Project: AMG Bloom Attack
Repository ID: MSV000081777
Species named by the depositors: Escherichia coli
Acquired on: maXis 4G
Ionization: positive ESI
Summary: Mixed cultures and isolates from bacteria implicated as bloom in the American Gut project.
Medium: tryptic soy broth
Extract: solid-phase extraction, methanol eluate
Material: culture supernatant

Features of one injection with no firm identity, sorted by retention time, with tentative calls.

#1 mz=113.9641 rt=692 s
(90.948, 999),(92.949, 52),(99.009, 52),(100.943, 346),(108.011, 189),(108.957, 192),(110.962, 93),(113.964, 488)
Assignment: Probably not a sample metabolite as such: iron adduct ion, FeC2H4NO+.

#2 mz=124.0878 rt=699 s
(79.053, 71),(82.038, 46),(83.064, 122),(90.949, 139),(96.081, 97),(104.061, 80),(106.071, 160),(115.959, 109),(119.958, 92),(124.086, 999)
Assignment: Tentative composition C6H10N3+. A better scan would help confirm this.

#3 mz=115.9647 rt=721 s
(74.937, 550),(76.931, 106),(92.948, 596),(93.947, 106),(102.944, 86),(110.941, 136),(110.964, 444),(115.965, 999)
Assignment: Likely inorganic or metal-containing ion.

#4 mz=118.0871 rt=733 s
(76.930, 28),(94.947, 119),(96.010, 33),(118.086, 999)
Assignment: The ion is C5H12NO2+.

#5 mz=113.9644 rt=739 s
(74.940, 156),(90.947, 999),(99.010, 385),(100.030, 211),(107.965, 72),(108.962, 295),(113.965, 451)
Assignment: Probably not a sample metabolite as such: iron adduct ion, FeC2H4NO+.

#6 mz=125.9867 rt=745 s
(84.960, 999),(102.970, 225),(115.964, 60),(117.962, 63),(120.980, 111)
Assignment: Probably not a sample metabolite as such: calcium adduct ion, CaC3H4NO2+.

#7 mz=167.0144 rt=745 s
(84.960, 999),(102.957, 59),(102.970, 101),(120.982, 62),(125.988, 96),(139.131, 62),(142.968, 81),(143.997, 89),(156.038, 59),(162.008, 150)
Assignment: Likely inorganic or metal-containing ion.

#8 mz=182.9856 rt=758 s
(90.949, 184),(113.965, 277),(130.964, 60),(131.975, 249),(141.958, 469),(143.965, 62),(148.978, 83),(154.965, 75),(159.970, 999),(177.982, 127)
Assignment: Likely inorganic or metal-containing ion.

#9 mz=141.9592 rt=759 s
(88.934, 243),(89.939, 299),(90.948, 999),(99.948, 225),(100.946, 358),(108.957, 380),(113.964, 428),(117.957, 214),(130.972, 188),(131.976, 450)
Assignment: Likely inorganic or metal-containing ion. A better scan would help confirm this.

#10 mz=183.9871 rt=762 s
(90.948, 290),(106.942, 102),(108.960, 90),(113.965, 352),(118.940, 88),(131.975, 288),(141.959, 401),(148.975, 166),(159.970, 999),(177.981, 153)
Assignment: Likely inorganic or metal-containing ion.

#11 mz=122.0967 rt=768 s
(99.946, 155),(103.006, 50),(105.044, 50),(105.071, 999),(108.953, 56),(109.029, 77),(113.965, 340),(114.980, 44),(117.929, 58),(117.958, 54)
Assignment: The ion is C8H12N+. Likely class: Benzene and substituted derivatives. A better scan would help confirm this.
Assigned peaks: 105.071 C8H9+ (loss of NH3)

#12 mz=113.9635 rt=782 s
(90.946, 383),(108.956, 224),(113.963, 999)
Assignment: Probably not a sample metabolite as such: iron adduct ion, FeC2H4NO+. A better scan would help confirm this.
